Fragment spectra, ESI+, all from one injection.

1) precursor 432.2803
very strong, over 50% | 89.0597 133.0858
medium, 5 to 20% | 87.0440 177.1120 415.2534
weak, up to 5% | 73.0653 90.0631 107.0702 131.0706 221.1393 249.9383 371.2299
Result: Likely Nonaethylene glycol, OCCOCCOCCOCCOCCOCCOCCOCCOCCO (C18H38O10, [M+NH4]+). Class: Organooxygen compounds. Eluted at 157 s.
Annotated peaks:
415.2534: C18H39O10+
177.1120: C8H17O4+
133.0858: C6H13O3+
89.0597: C4H9O2+
87.0440: C4H7O2+
Candidates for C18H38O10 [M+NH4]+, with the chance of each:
0.88 Nonaethylene glycol, OCCOCCOCCOCCOCCOCCOCCOCCOCCO
0.12 none of these

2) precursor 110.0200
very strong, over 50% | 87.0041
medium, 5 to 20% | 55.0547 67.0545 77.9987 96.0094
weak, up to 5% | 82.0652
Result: Likely magnesium adduct ion: MgC2H4N3O+. A better scan would help confirm this. Eluted at 166 s.

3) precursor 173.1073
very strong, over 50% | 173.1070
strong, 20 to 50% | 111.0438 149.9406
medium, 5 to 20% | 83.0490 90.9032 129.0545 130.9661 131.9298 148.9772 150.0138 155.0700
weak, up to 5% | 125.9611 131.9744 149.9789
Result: Reads as inorganic or metal-containing ion. A better scan would help confirm this. Eluted at 166 s.

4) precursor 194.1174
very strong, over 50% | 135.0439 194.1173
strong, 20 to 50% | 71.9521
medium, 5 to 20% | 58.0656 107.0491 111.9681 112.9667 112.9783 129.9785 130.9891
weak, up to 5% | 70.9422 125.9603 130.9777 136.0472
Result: Likely formula C11H16NO2 ([M]+, ion C11H16NO2+). Eluted at 169 s.
Annotated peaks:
194.1173: C11H16NO2+ (precursor)
135.0439: C8H7O2+
107.0491: C7H7O+
58.0656: C3H8N+
Candidates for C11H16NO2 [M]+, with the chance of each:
0.48 (4-carboxyphenyl)methyl-trimethylazanium, C[N+](C)(C)Cc1ccc(C(=O)O)cc1
0.03 (3-carboxyphenyl)methyl-trimethylazanium, C[N+](C)(C)Cc1cccc(C(=O)O)c1
0.49 none of these

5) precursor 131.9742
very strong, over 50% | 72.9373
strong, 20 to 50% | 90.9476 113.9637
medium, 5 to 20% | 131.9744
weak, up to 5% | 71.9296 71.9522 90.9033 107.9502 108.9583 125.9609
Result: Reads as inorganic or metal-containing ion. Eluted at 172 s.

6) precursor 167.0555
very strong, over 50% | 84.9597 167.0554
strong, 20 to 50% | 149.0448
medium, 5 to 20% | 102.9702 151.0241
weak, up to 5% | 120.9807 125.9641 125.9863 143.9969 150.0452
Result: Best ion formula, uncertain: C6H7N4O2+. A better scan would help confirm this. Eluted at 173 s.

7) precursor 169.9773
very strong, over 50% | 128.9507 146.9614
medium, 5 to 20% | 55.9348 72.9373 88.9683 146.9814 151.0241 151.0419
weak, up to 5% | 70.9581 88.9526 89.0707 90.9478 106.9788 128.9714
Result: Reads as inorganic or metal-containing ion. Eluted at 174 s.

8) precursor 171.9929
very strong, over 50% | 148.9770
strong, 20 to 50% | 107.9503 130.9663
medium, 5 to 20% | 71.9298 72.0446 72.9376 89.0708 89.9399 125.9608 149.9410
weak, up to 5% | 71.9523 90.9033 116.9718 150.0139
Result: Reads as inorganic or metal-containing ion. Eluted at 184 s.

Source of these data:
Mass spectrometer: Q Exactive
Run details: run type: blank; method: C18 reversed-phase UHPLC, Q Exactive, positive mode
Study: SEED - Rat Cecum
